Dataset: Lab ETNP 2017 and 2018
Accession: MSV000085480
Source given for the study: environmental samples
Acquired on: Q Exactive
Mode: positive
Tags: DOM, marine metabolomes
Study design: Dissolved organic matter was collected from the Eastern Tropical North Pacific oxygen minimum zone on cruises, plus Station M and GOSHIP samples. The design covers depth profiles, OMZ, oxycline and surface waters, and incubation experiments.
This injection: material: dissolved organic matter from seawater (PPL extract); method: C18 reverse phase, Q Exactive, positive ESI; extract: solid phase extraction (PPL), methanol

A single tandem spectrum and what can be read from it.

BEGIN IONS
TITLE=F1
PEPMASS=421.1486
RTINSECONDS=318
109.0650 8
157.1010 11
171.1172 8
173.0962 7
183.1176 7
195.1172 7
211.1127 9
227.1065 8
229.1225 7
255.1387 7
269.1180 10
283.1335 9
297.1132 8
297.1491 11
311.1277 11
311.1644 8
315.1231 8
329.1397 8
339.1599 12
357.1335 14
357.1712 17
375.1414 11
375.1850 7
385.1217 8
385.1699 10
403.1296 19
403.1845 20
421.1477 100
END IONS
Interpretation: Composition C21H25O9+; not identified further. (p = 0.90).
Assigned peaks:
109.0650 C7H9O+
157.1010 C12H13+
171.1172 C13H15+
173.0962 C12H13O+
183.1176 C14H15+
195.1172 C15H15+
211.1127 C15H15O+
227.1065 C15H15O2+
229.1225 C15H17O2+
255.1387 C17H19O2+
269.1180 C17H17O3+
283.1335 C18H19O3+
297.1132 C18H17O4+
297.1491 C19H21O3+
311.1277 C19H19O4+
315.1231 C18H19O5+
357.1335 C20H21O6+ (loss of CH2O2 + H2O)
421.1477 C21H25O9+ precursor
